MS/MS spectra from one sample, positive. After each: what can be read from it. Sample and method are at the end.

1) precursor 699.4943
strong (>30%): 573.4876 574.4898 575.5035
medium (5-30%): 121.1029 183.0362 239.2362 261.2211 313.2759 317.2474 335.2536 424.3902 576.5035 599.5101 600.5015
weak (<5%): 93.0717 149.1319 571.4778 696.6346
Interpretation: Tentatively CCC=CCC=CCC=CCCCCCCCC(=O)OC(COC(=O)CCCCCCCCCCCCCCC)COP(=O)(O)OCC or a related isomer (C39H71O8P, [M+H]+). Class: Glycerophospholipids. RT 10.5 min.
Possible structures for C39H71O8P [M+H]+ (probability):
- CCC=CCC=CCC=CCCCCCCCC(=O)OC(COC(=O)CCCCCCCCCCCCCCC)COP(=O)(O)OCC, p=67%
- CCC=CCC=CCC=CCCCCCCCC(=O)OCC(COP(=O)(O)OCC)OC(=O)CCCCCCCCCCCCCCC (in silico), p=4%
- something else, p=29%
Peak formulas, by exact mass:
- 149.1319 C11H17+
- 239.2362 C16H31O+
- 261.2211 C18H29O+
- 317.2474 C21H33O2+
- 573.4876 C37H65O4+ loss of C2H7O4P
- 575.5035 C37H67O4+ loss of C2H5O4P

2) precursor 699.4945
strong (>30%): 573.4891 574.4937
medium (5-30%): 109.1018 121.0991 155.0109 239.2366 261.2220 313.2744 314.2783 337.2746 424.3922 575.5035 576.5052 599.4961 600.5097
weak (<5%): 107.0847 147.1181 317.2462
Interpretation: Tentatively CCC=CCC=CCC=CCCCCCCCC(=O)OC(COC(=O)CCCCCCCCCCCCCCC)COP(=O)(O)OCC or a related isomer (C39H71O8P, [M+H]+). Class: Glycerophospholipids. RT 10.5 min.
Possible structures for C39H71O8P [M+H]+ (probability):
- CCC=CCC=CCC=CCCCCCCCC(=O)OC(COC(=O)CCCCCCCCCCCCCCC)COP(=O)(O)OCC, p=67%
- CCC=CCC=CCC=CCCCCCCCC(=O)OCC(COP(=O)(O)OCC)OC(=O)CCCCCCCCCCCCCCC (in silico), p=4%
- something else, p=29%
Peak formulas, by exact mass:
- 107.0847 C8H11+
- 109.1018 C8H13+
- 155.0109 C3H8O5P+
- 239.2366 C16H31O+
- 261.2220 C18H29O+
- 313.2744 C19H37O3+
- 317.2462 C21H33O2+
- 337.2746 C21H37O3+
- 573.4891 C37H65O4+ loss of C2H7O4P
- 575.5035 C37H67O4+ loss of C2H5O4P

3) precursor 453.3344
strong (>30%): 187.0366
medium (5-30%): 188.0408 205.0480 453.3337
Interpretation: Ion formula probably C28H46NaO3+. RT 10.6 min.
Possible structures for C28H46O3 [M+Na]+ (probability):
- Cc1c(O)cc2c(c1C=O)OC(C)(CCCC(C)CCCC(C)CCCC(C)C)CC2, p=11%
- Cc1cc(O)c(C=O)c2c1OC(C)(CCCC(C)CCCC(C)CCCC(C)C)CC2, p=10%
- CC(=O)c1c(O)ccc2c1OC(C)(CCCC(C)CCCC(C)CCCC(C)C)CC2, p=6%
- CC(=O)c1cc2c(cc1O)OC(C)(CCCC(C)CCCC(C)CCCC(C)C)CC2, p=4%
- something else, p=69%
Peak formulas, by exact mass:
- 187.0366 C9H8NaO3+
- 453.3337 C28H46NaO3+ precursor

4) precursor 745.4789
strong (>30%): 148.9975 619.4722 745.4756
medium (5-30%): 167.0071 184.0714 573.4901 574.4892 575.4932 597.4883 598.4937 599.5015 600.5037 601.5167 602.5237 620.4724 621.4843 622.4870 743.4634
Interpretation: C41H71NaO8P+; most likely C41H71O8P as [M+Na]+. No structure assigned. RT 10.8 min.
Possible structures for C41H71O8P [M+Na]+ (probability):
- CCC=CCC=CCC=CCCCCCCCC(=O)OC(COC(=O)CCCCCCCC=CCC=CCCCCC)COP(=O)(O)OCC, p=47%
- CCC=CCC=CCC=CCCCCCCCCCC(=O)OC(COC(=O)CCCCCCCC=CCC=CCCC)COP(=O)(O)OCC, p=3%
- something else, p=50%
Peak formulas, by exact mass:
- 148.9975 C2H7NaO4P+
- 167.0071 C2H9NaO5P+
- 573.4901 C37H65O4+ loss of C4H6NaO4P
- 597.4883 C39H65O4+ loss of C2H6NaO4P
- 621.4843 C39H66NaO4+ loss of C2H5O4P
- 745.4756 C41H71NaO8P+ precursor

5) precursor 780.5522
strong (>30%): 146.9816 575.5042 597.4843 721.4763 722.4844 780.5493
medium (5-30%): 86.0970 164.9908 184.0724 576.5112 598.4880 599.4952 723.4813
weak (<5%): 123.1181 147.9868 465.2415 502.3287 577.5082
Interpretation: C42H80NNaO8P+; most likely C42H80NO8P as [M+Na]+. No structure assigned. Class: Glycerophospholipids. RT 10.9 min.
Peak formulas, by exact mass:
- 86.0970 C5H12N+
- 146.9816 C2H5NaO4P+
- 575.5042 C37H67O4+
- 721.4763 C39H71NaO8P+ loss of C3H9N
- 722.4844 C39H72NaO8P+•
- 780.5493 C42H80NNaO8P+ precursor

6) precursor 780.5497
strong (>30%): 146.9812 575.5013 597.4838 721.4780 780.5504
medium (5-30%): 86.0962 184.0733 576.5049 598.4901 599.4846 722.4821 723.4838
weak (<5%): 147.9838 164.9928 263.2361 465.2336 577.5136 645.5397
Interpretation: C42H80NNaO8P+; most likely C42H80NO8P as [M+Na]+. No structure assigned. Class: Glycerophospholipids. RT 11.5 min.
Peak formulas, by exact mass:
- 86.0962 C5H12N+
- 146.9812 C2H5NaO4P+
- 164.9928 C2H7NaO5P+
- 263.2361 C18H31O+
- 721.4780 C39H71NaO8P+ loss of C3H9N
- 780.5504 C42H80NNaO8P+ precursor

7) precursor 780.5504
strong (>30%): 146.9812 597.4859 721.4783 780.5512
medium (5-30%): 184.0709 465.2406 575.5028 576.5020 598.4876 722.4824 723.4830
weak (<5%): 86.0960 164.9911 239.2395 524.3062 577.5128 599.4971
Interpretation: C42H80NNaO8P+; most likely C42H80NO8P as [M+Na]+. No structure assigned. Class: Glycerophospholipids. RT 12.0 min.
Peak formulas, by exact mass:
- 86.0960 C5H12N+
- 146.9812 C2H5NaO4P+
- 721.4783 C39H71NaO8P+ loss of C3H9N
- 780.5512 C42H80NNaO8P+ precursor

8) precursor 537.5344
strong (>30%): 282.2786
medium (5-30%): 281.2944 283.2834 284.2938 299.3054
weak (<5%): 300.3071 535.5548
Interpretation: Tentatively N-[2-(hexadecanoylamino)ethyl]hexadecanamide, CCCCCCCCCCCCCCCC(=O)NCCNC(=O)CCCCCCCCCCCCCCC or a related isomer (C34H68N2O2, [M+H]+). Class: Fatty Acyls. RT 12.0 min.
Possible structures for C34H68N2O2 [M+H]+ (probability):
- N-[2-(hexadecanoylamino)ethyl]hexadecanamide, CCCCCCCCCCCCCCCC(=O)NCCNC(=O)CCCCCCCCCCCCCCC, p=68%
- something else, p=32%
Peak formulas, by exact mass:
- 281.2944 C18H37N2+
- 282.2786 C18H36NO+
- 284.2938 C18H38NO+
- 299.3054 C18H39N2O+

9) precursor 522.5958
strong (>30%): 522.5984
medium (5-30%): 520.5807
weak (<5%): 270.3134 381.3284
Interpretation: Ion formula C36H76N+; adduct and structure open. RT 12.1 min.

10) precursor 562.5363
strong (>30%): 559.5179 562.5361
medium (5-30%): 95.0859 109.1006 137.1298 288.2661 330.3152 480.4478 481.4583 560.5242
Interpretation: By mass alone: 109.1006 C8H13+, 95.0859 C7H11+. RT 12.2 min.

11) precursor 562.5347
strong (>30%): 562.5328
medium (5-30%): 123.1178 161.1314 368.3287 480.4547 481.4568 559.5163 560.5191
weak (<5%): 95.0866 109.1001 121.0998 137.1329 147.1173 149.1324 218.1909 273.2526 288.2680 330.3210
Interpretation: Ion formula probably C40H68N+. RT 12.3 min.

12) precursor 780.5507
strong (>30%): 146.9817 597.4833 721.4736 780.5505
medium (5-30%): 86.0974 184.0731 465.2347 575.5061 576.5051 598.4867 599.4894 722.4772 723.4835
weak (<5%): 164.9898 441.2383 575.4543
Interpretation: C42H80NNaO8P+; most likely C42H80NO8P as [M+Na]+. No structure assigned. RT 12.6 min.
Peak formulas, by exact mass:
- 146.9817 C2H5NaO4P+
- 465.2347 C23H39NaO6P+
- 721.4736 C39H71NaO8P+ loss of C3H9N
- 780.5505 C42H80NNaO8P+ precursor

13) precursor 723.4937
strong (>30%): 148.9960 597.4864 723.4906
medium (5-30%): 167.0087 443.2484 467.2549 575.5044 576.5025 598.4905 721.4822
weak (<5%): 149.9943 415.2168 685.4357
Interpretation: Ion formula C39H73NaO8P+; adduct and structure open. RT 12.9 min.

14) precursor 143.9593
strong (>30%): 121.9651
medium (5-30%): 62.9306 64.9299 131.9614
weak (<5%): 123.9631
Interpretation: Reads as inorganic or metal-containing ion. RT 12.9 min.

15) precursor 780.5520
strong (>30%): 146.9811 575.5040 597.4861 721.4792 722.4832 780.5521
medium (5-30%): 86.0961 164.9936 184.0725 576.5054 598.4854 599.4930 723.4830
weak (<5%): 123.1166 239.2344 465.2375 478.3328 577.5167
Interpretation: C42H80NNaO8P+; most likely C42H80NO8P as [M+Na]+. No structure assigned. RT 13.1 min.
Peak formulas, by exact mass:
- 86.0961 C5H12N+
- 146.9811 C2H5NaO4P+
- 465.2375 C23H39NaO6P+
- 575.5040 C37H67O4+
- 721.4792 C39H71NaO8P+ loss of C3H9N
- 780.5521 C42H80NNaO8P+ precursor

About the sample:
Instrument: maXis
Run type: blank
Method: C18 RP-UHPLC positive maXis
Project: GFOP - Food - Plate16 fruit/veg
Keywords: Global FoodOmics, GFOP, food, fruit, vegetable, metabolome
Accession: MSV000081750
